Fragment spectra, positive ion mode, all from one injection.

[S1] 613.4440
'79.054' '2' <C6H7+>
'81.070' '8' <C6H9+>
'83.086' '4' <C6H11+>
'95.086' '7' <C7H11+>
'97.101' '4' <C7H13+>
'107.086' '3' <C8H11+>
'109.101' '6' <C8H13+>
'111.117' '2' <C8H15+>
'121.101' '4' <C9H13+>
'123.117' '2' <C9H15+>
'133.101' '2' <C10H13+>
'135.117' '3' <C10H15+>
'149.133' '3' <C11H17+>
'173.117' '4' <C9H17O3+>
'195.099' '5' <C9H16NaO3+>
'195.137' '3' <C12H19O2+>
'277.216' '2' <C18H29O2+>
'279.232' '5' <C18H31O2+>
'280.235' '5'
'315.192' '2' <C18H28NaO3+>
'331.187' '2' <C18H28NaO4+>
'333.203' '18' <C18H30NaO4+>
'335.219' '20' <C18H32NaO4+>
'361.233' '3'
'392.362' '3'
'560.476' '6'
'578.485' '4'
'613.444' '100' <precursor>
Annotation: Ion formula probably C36H62NaO6+. A better scan would help confirm this. It comes off at 7.2 min.

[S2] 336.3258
'81.070' '2' <C6H9+>
'83.086' '2' <C6H11+>
'85.101' '1' <C6H13+>
'90.977' '2'
'95.086' '3' <C7H11+>
'97.101' '2' <C7H13+>
'98.060' '20' <C5H8NO+>
'109.101' '1' <C8H13+>
'111.117' '1' <C8H15+>
'123.117' '1' <C9H15+>
'140.107' '3' <C8H14NO+ (C14H28 lost)>
'154.123' '3' <C9H16NO+ (C13H26 lost)>
'158.964' '2'
'168.138' '2' <C10H18NO+ (C12H24 lost)>
'182.154' '1' <C11H20NO+ (C11H22 lost)>
'196.170' '1' <C12H22NO+ (C10H20 lost)>
'224.201' '1'
'225.221' '2' <C15H29O+ (C7H13N lost)>
'226.952' '1'
'336.326' '100' <precursor>
Annotation: Likely formula C22H41NO ([M+H]+, ion C22H42NO+). It comes off at 7.2 min.

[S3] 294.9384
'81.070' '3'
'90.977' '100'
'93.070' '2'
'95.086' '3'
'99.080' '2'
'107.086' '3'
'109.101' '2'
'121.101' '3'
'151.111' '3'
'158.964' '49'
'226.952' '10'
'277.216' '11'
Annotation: Probably not a sample metabolite as such: salt cluster ion, C4O4F6Na3+. It comes off at 7.2 min.

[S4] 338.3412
'81.070' '31' <C6H9+>
'83.086' '49' <C6H11+>
'85.101' '13' <C6H13+>
'86.060' '8' <C4H8NO+>
'93.070' '13' <C7H9+>
'95.086' '32' <C7H11+>
'97.065' '13' <C6H9O+>
'97.101' '47' <C7H13+>
'100.076' '16' <C5H10NO+>
'107.086' '14' <C8H11+>
'109.101' '22' <C8H13+>
'111.080' '14' <C7H11O+>
'111.117' '23' <C8H15+>
'114.091' '16' <C6H12NO+>
'121.101' '21' <C9H13+>
'123.117' '11' <C9H15+>
'125.096' '10' <C8H13O+>
'125.132' '7' <C9H17+>
'128.107' '11' <C7H14NO+>
'135.117' '25' <C10H15+>
'139.112' '8' <C9H15O+ (C13H29N lost)>
'142.123' '6' <C8H16NO+ (C14H28 lost)>
'149.133' '19' <C11H17+ (C11H27NO lost)>
'163.148' '11' <C12H19+ (C10H25NO lost)>
'177.164' '7' <C13H21+ (C9H23NO lost)>
'303.304' '31' <C22H39+ (H2O + NH3 lost)>
'321.315' '35' <C22H41O+ (NH3 lost)>
'338.342' '100' <precursor>
Annotation: Likely formula C22H43NO ([M+H]+, ion C22H44NO+). Class: Fatty Acyls. It comes off at 7.3 min.

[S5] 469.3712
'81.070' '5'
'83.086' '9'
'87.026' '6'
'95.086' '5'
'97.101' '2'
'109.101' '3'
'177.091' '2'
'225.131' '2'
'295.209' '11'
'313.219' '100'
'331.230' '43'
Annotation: Fragments with one fitting formula: 95.086 C7H11+, 83.086 C6H11+, 81.070 C6H9+. Candidate ion formulas, none certain: C28H53O3S+ (score 0.22, explains 97%). It comes off at 7.3 min.

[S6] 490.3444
'249.068' '14' <C13H14O3P+>
'291.115' '3'
'305.130' '36' <C17H22O3P+ (C12H27N lost)>
'347.178' '5' <C20H28O3P+ (C9H21N lost)>
'361.193' '100' <C21H30O3P+ (C8H19N lost)>
'417.256' '61' <C25H38O3P+ (C4H11N lost)>
'473.318' '44' <C29H46O3P+ (NH3 lost)>
Annotation: Ion formula probably C29H49NO3P+. Class: Benzene and substituted derivatives. It comes off at 7.3 min.
Chance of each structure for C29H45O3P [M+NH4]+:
  0.30 bis(2,4-ditert-butylphenyl) methyl phosphite, COP(Oc1ccc(C(C)(C)C)cc1C(C)(C)C)Oc1ccc(C(C)(C)C)cc1C(C)(C)C
  0.11 CC(C)(C)c1ccc(OP(C)(=O)Oc2ccc(C(C)(C)C)cc2C(C)(C)C)c(C(C)(C)C)c1
  0.59 not listed

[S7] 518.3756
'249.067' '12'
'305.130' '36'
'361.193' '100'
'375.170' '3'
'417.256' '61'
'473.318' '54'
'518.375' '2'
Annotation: Neutral losses: C2H7N to 473.318. Candidate ion formulas, none certain: C31H53NO3P+ (score 0.16, explains 91%). It comes off at 7.3 min.

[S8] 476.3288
'235.052' '34' <C12H12O3P+>
'291.114' '58' <C16H20O3P+ (C12H27N lost)>
'347.177' '100' <C20H28O3P+ (C8H19N lost)>
'403.240' '43' <C24H36O3P+ (C4H11N lost)>
'459.302' '18' <C28H44O3P+ (NH3 lost)>
Annotation: Tentatively bis(2,4-ditert-butylphenyl) hydrogen phosphite, CC(C)(C)c1ccc(OP(O)Oc2ccc(C(C)(C)C)cc2C(C)(C)C)c(C(C)(C)C)c1 (C28H43O3P, [M+NH4]+). Class: Benzene and substituted derivatives. It comes off at 7.4 min.
Chance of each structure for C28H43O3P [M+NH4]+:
  0.57 bis(2,4-ditert-butylphenyl) hydrogen phosphite, CC(C)(C)c1ccc(OP(O)Oc2ccc(C(C)(C)C)cc2C(C)(C)C)c(C(C)(C)C)c1
  0.43 not listed

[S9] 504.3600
'167.086' '10' <C13H11+>
'223.078' '2'
'235.052' '25' <C12H12O3P+>
'240.103' '2'
'291.115' '50' <C16H20O3P+>
'291.144' '2'
'347.178' '100' <C20H28O3P+ (C10H23N lost)>
'375.172' '6'
'403.240' '41' <C24H36O3P+ (C6H15N lost)>
'431.239' '2'
'459.302' '23' <C28H44O3P+ (C2H7N lost)>
'504.362' '8' <precursor>
Annotation: Ion formula probably C30H51NO3P+. Another ion of the same compound would help confirm this. It comes off at 7.4 min.

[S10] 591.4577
'81.070' '2' <C6H9+>
'86.096' '1'
'95.085' '1'
'163.136' '2'
'195.099' '22' <C9H16NaO3+>
'221.115' '2'
'235.130' '4' <C12H20NaO3+>
'246.222' '9'
'247.225' '8'
'290.212' '4'
'291.216' '5' <C15H31O5+>
'308.222' '10'
'309.225' '10'
'317.208' '2' <C18H30NaO3+>
'335.219' '42' <C18H32NaO4+>
'573.456' '1'
'591.460' '100' <precursor>
Annotation: Likely formula C34H64O6 ([M+Na]+, ion C34H64NaO6+). Another ion of the same compound would help confirm this. It comes off at 7.5 min.

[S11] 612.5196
'79.054' '10' <C6H7+>
'81.070' '34' <C6H9+>
'83.086' '13' <C6H11+>
'93.070' '22' <C7H9+>
'95.086' '18' <C7H11+>
'97.065' '8' <C6H9O+>
'99.081' '7' <C6H11O+>
'107.086' '13' <C8H11+>
'109.101' '14' <C8H13+>
'111.081' '15' <C7H11O+>
'119.086' '7' <C9H11+>
'121.101' '16' <C9H13+>
'133.101' '18' <C10H13+>
'135.117' '20' <C10H15+>
'147.117' '7' <C11H15+>
'149.133' '48' <C11H17+>
'151.112' '12' <C10H15O+>
'159.117' '20' <C12H15+>
'161.133' '7' <C12H17+>
'173.118' '12' <C9H17O3+>
'177.128' '17' <C12H17O+>
'195.138' '100' <C12H19O2+>
'213.149' '45' <C12H21O3+>
'259.206' '8' <C18H27O+>
'265.253' '11' <C18H33O+>
'277.216' '62' <C18H29O2+>
'295.227' '40' <C18H31O3+>
'330.204' '20'
Annotation: Ion formula probably C36H70NO6+. It comes off at 7.5 min.

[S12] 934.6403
'83.049' '17' <C5H7O+>
'107.049' '17' <C7H7O+ hydroxybenzyl>
'149.060' '13' <C9H9O2+>
'159.081' '3'
'163.112' '33' <C11H15O+>
'189.088' '2'
'203.107' '12' <C13H15O2+>
'204.110' '7'
'205.122' '2'
'219.174' '43' <C15H23O+ (piece *Cc1cc(C(C)(C)C)c(O)c(C(C)(C)C)c1)>
'259.170' '64' <C17H23O2+>
'260.173' '43'
'261.176' '9'
'415.175' '100' <C23H27O7+>
'471.238' '79' <C27H35O7+>
'527.300' '73' <C31H43O7+>
'563.225' '23'
'581.241' '21' <C32H37O10+>
'583.364' '10' <C35H51O7+>
'611.905' '2'
'619.288' '21'
'637.303' '15' <C36H45O10+>
'639.426' '3'
'675.352' '21'
'693.368' '3'
'731.415' '13'
Annotation: Likely CC(C)(C)c1cc(CCC(=O)OCC(CO)(COC(=O)CCc2cc(C(C)(C)C)c(O)c(C(C)(C)C)c2)COC(=O)CCc2cc(C(C)(C)C)c(O)c(C(C)(C)C)c2)cc(C(C)(C)C)c1O (C56H84O10, [M+NH4]+). It comes off at 7.5 min.
Chance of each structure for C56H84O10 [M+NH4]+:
  0.72 CC(C)(C)c1cc(CCC(=O)OCC(CO)(COC(=O)CCc2cc(C(C)(C)C)c(O)c(C(C)(C)C)c2)COC(=O)CCc2cc(C(C)(C)C)c(O)c(C(C)(C)C)c2)cc(C(C)(C)C)c1O
  0.28 not listed

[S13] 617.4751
'195.099' '20' <C9H16NaO3+>
'221.115' '1'
'235.131' '2' <C12H20NaO3+>
'317.209' '1' <C18H30NaO3+>
'335.219' '31' <C18H32NaO4+>
'617.476' '100' <precursor>
Annotation: Ion formula probably C36H66NaO6+. It comes off at 7.5 min.

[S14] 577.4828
'79.054' '20' <C6H7+>
'81.070' '71' <C6H9+>
'83.086' '33' <C6H11+>
'93.070' '44' <C7H9+>
'95.086' '64' <C7H11+>
'97.101' '25' <C7H13+>
'105.070' '14' <C8H9+>
'107.086' '33' <C8H11+>
'109.101' '44' <C8H13+>
'111.080' '26' <C7H11O+>
'119.085' '14' <C9H11+>
'121.101' '45' <C9H13+>
'123.117' '18' <C9H15+>
'133.101' '25' <C10H13+>
'135.117' '38' <C10H15+>
'137.096' '19' <C9H13O+>
'139.111' '14' <C9H15O+>
'147.117' '16' <C11H15+>
'149.133' '28' <C11H17+>
'161.132' '17' <C12H17+>
'165.127' '17' <C11H17O+>
'173.117' '14' <C9H17O3+>
'177.127' '24' <C12H17O+>
'195.138' '17' <C12H19O2+>
'249.221' '15' <C17H29O+>
'265.252' '36' <C18H33O+>
'277.216' '100' <C18H29O2+>
'295.226' '43' <C18H31O3+>
Annotation: Likely formula C36H64O5 ([M+H]+, ion C36H65O5+). Another ion of the same compound would help confirm this. It comes off at 7.5 min.

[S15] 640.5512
'79.054' '9' <C6H7+>
'81.070' '33' <C6H9+>
'93.070' '13' <C7H9+>
'95.086' '34' <C7H11+>
'97.102' '14' <C7H13+>
'109.101' '28' <C8H13+>
'111.081' '9' <C7H11O+>
'119.085' '12' <C9H11+>
'121.101' '16' <C9H13+>
'123.117' '9' <C9H15+>
'125.096' '8' <C8H13O+>
'133.101' '9' <C10H13+>
'135.116' '10' <C10H15+>
'147.117' '12' <C11H15+>
'149.132' '14' <C11H17+>
'173.118' '14' <C9H17O3+>
'195.138' '14' <C12H19O2+>
'209.117' '33' <C12H17O3+>
'217.082' '27'
'237.112' '35' <C13H17O4+>
'265.252' '25' <C18H33O+>
'277.217' '100' <C18H29O2+>
'293.173' '9'
'295.226' '51' <C18H31O3+>
'313.273' '52' <C19H37O3+>
'357.201' '43'
'358.205' '30'
'605.439' '26'
Annotation: Ion formula probably C38H74NO6+. It comes off at 7.6 min.

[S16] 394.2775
'95.086' '2'
'126.037' '3'
'152.053' '9' <C8H10NS+>
'166.069' '6' <C9H12NS+>
'178.069' '2'
'334.256' '8' <C21H36NS+ (C2H4O2 lost)>
'344.241' '26' <C22H34NS+ (CH6O2 lost)>
'362.251' '100' <C22H36NOS+ (CH4O lost)>
'394.278' '28' <precursor>
Annotation: Ion formula probably C23H40NO2S+. A better scan would help confirm this. It comes off at 7.6 min.

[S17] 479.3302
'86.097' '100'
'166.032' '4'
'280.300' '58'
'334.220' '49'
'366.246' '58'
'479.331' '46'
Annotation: Candidate ion formulas, none certain: C27H47N2O3S+ (score 0.65, explains 97%). If right, neutral C27H46N2O3S, [M+H]+. If C27H47N2O3S+: assigned ions: 366.246 C21H36NO2S+, 334.220 C20H32NOS+, 280.300 C19H38N+, 86.097 C5H12N+. It comes off at 7.6 min.

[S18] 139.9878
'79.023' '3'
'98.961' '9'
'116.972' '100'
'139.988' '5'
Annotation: Reads as inorganic or metal-containing ion. A better scan would help confirm this. It comes off at 7.6 min.

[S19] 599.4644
'79.042' '1'
'81.070' '3' <C6H9+>
'81.111' '1'
'83.086' '3' <C6H11+>
'85.102' '1' <C6H13+>
'95.086' '3' <C7H11+>
'97.101' '4' <C7H13+>
'109.101' '3' <C8H13+>
'111.117' '1' <C8H15+>
'123.117' '1' <C9H15+>
'133.101' '3' <C10H13+>
'141.128' '1' <C9H17O+>
'149.133' '1' <C11H17+>
'155.830' '1'
'161.132' '1' <C12H17+>
'245.227' '3' <C18H29+>
'263.238' '3' <C18H31O+>
'281.248' '3' <C18H33O2+>
'299.257' '6' <C18H35O3+>
'317.209' '14' <C18H30NaO3+>
'319.224' '16' <C18H32NaO3+>
'321.240' '6' <C18H34NaO3+>
'536.103' '1'
'599.465' '100' <precursor>
Annotation: Likely formula C36H64O5 ([M+Na]+, ion C36H64NaO5+). A better scan would help confirm this. It comes off at 7.7 min.

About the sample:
Species: Homo sapiens
Acquired on: Q Exactive
Study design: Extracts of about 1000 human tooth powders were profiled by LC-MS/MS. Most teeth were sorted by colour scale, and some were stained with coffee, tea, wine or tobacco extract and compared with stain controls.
This injection: clinical group: no disease reported; method: C18 reverse phase, ESI positive, Q Exactive; material: tooth powder; extract: methanol-water (1:1)
Project: phase2 1000 teeth
Tags: Teeth, Stains
